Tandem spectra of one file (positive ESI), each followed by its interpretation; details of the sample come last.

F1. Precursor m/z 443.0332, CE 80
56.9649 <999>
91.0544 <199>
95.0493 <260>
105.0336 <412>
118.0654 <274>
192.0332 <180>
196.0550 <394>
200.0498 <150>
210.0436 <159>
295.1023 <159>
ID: By mass alone: 118.0654 C8H8N+, 95.0493 C6H7O+, 91.0544 C7H7+. No confident formula. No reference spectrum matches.

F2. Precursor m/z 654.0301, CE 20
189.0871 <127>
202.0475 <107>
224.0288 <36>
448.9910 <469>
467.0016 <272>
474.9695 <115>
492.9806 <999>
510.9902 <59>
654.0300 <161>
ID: Likely inorganic or metal-containing ion. A better scan would help confirm this.

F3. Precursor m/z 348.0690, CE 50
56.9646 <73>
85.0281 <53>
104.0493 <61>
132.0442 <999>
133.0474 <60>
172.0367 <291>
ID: Neutral losses: C6H8O6 to 172.0367. By mass alone: 132.0442 C8H6NO+, 104.0493 C7H6N+, 85.0281 C4H5O2+. No confident formula. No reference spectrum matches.

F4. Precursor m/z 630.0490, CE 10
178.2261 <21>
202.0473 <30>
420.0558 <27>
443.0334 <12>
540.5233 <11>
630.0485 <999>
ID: Likely inorganic or metal-containing ion. A better scan would help confirm this.

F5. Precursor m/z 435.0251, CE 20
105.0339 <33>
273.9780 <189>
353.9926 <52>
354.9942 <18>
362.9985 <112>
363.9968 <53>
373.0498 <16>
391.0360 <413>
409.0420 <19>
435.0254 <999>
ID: Neutral losses: CO2 to 391.0360. Ranked ion formulas (unconfirmed): C19H10F3N2O5S+ (75% of fragment height). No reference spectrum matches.

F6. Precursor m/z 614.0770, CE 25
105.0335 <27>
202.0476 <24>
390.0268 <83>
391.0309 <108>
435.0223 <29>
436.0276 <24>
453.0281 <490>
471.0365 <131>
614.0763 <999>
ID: Likely inorganic or metal-containing ion. A better scan would help confirm this.

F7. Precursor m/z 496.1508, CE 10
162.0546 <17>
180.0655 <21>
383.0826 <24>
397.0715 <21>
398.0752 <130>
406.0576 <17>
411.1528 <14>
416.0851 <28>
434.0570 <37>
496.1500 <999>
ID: No confident formula. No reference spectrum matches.

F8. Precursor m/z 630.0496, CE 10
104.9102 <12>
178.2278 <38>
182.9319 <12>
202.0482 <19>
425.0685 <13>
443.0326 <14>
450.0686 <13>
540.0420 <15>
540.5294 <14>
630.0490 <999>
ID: Likely inorganic or metal-containing ion. A better scan would help confirm this.

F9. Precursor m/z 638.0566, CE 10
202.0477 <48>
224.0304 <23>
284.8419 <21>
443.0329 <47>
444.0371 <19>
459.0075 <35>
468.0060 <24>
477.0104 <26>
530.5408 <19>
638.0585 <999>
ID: Likely inorganic or metal-containing ion. A better scan would help confirm this.

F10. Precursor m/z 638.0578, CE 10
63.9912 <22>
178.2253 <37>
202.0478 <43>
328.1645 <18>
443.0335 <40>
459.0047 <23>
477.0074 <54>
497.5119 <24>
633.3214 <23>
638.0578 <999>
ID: Likely inorganic or metal-containing ion. A better scan would help confirm this.

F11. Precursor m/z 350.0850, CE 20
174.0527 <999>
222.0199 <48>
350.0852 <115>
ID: Likely Acetaminophen glucuronide, CC(=O)Nc1ccc(OC2OC(C(=O)O)C(O)C(O)C2O)cc1 or a close isomer (C14H17NO8, [M+Na]+). A better scan would help confirm this.
Structure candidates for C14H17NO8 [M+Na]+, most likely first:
Acetaminophen glucuronide, CC(=O)Nc1ccc(OC2OC(C(=O)O)C(O)C(O)C2O)cc1 31%
CC(=O)Nc1ccccc1OC1OC(C(=O)O)C(O)C(O)C1O 7%
something else 62%
Fragment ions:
350.0852 C14H17NNaO8+ (precursor)
174.0527 C8H9NNaO2+ loss of C6H8O6

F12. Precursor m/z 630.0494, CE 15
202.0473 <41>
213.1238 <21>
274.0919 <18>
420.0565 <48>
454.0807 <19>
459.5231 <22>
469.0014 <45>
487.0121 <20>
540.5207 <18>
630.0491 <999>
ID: Likely inorganic or metal-containing ion. A better scan would help confirm this.

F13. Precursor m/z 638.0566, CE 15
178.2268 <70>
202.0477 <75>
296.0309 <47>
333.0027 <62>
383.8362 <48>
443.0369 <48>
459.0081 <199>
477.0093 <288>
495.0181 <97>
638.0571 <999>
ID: Likely inorganic or metal-containing ion. A better scan would help confirm this.

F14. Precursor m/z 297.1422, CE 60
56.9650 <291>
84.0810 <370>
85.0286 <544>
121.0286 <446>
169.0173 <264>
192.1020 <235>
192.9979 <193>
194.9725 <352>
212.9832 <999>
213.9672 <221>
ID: The ion is C12H22N2NaO5+. A better scan would help confirm this. Some main peaks are unassigned, so the spectrum may be mixed.

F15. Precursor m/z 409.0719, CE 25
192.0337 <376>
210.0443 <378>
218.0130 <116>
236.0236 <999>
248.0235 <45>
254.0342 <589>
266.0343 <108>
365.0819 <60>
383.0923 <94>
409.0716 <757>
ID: No confident formula. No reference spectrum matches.

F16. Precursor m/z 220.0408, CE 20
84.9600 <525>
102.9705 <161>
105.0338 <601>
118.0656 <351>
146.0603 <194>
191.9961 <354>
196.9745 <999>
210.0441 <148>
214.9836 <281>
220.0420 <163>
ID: No confident formula. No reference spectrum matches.

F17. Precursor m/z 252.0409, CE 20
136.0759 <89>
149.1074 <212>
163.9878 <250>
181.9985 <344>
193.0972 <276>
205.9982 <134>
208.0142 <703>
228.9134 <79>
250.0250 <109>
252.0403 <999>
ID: Neutral losses: C2H6O to 205.9982. By mass alone: 136.0759 C8H10NO+. No confident formula. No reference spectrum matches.

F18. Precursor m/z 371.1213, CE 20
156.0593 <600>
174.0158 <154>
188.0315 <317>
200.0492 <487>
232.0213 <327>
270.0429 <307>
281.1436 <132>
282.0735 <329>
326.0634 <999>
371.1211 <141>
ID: Tentative composition C15H23N4O3S2+.
Fragment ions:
371.1211 C15H23N4O3S2+ (precursor)
326.0634 C13H16N3O3S2+ loss of C2H7N
282.0735 C12H16N3OS2+ loss of C3H7NO2
281.1436 C13H21N4OS+ loss of C2H2O2S
232.0213 C7H10N3O2S2+ loss of C8H13NO
188.0315 C6H10N3S2+ loss of C9H13NO3
174.0158 C5H8N3S2+ loss of C10H15NO3
156.0593 C6H10N3S+

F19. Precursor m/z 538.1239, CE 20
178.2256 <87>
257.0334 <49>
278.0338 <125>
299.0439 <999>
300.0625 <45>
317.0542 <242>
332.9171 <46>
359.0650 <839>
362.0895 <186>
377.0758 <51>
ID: Ranked ion formulas (unconfirmed): C24H29ClN3O5S2+ (73% of fragment height). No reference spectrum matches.

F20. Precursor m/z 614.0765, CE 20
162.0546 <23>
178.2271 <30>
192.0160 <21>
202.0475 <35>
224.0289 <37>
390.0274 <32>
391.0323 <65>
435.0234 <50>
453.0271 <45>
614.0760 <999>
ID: Likely inorganic or metal-containing ion. A better scan would help confirm this.

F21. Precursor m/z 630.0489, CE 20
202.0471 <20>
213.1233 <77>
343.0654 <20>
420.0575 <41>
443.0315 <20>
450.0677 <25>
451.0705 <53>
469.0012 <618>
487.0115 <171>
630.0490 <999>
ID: Likely inorganic or metal-containing ion. A better scan would help confirm this.

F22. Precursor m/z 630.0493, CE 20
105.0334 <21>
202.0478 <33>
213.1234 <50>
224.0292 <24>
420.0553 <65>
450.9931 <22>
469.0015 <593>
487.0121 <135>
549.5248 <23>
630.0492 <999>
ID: Likely inorganic or metal-containing ion. A better scan would help confirm this.

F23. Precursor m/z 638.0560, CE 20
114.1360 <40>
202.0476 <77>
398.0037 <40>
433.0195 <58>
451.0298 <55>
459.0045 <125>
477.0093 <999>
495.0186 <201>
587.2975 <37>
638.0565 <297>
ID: Likely inorganic or metal-containing ion. A better scan would help confirm this.

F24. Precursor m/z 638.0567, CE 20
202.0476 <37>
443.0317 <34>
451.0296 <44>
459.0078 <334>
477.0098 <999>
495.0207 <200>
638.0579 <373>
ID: Likely inorganic or metal-containing ion. A better scan would help confirm this.

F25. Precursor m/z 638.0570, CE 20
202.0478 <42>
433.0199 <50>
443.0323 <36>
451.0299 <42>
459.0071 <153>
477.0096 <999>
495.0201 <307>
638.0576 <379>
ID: Likely inorganic or metal-containing ion. A better scan would help confirm this.

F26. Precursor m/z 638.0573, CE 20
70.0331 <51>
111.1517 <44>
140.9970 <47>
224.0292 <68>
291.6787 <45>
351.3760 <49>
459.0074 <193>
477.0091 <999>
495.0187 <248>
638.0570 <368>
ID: Likely inorganic or metal-containing ion. A better scan would help confirm this.

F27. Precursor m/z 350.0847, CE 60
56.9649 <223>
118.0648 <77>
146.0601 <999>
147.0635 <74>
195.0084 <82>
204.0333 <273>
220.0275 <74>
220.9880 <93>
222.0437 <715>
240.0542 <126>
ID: The ion is C14H17NNaO8+. A better scan would help confirm this. Some main peaks are unassigned, so the spectrum may be mixed.

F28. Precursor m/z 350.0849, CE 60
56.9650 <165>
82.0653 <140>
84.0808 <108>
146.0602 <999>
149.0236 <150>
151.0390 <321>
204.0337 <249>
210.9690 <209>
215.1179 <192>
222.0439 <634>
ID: Likely Acetaminophen glucuronide, CC(=O)Nc1ccc(OC2OC(C(=O)O)C(O)C(O)C2O)cc1 or a close isomer (C14H17NO8, [M+Na]+). A better scan would help confirm this.
Structure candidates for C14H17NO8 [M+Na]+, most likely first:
Acetaminophen glucuronide, CC(=O)Nc1ccc(OC2OC(C(=O)O)C(O)C(O)C2O)cc1 31%
CC(=O)Nc1ccccc1OC1OC(C(=O)O)C(O)C(O)C1O 7%
something else 62%
Fragment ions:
151.0390 C8H7O3+ loss of C6H10NNaO5
149.0236 C8H5O3+
146.0602 C9H8NO+
84.0808 C5H10N+
82.0653 C5H8N+

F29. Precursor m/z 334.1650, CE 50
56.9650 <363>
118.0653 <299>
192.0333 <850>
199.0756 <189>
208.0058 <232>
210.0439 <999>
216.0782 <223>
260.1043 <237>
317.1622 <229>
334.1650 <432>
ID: Tentative composition C18H24NO5+. Some main peaks are unassigned, so the spectrum may be mixed.

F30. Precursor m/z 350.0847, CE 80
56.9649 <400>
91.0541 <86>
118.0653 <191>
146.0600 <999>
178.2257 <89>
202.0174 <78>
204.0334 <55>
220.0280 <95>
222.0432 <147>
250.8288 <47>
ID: Likely Acetaminophen glucuronide, CC(=O)Nc1ccc(OC2OC(C(=O)O)C(O)C(O)C2O)cc1 or a close isomer (C14H17NO8, [M+Na]+). A better scan would help confirm this.
Structure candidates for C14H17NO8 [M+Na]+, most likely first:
Acetaminophen glucuronide, CC(=O)Nc1ccc(OC2OC(C(=O)O)C(O)C(O)C2O)cc1 31%
CC(=O)Nc1ccccc1OC1OC(C(=O)O)C(O)C(O)C1O 7%
something else 62%
Fragment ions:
146.0600 C9H8NO+
118.0653 C8H8N+
91.0541 C7H7+

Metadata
Species named by the depositors: Homo sapiens
Study: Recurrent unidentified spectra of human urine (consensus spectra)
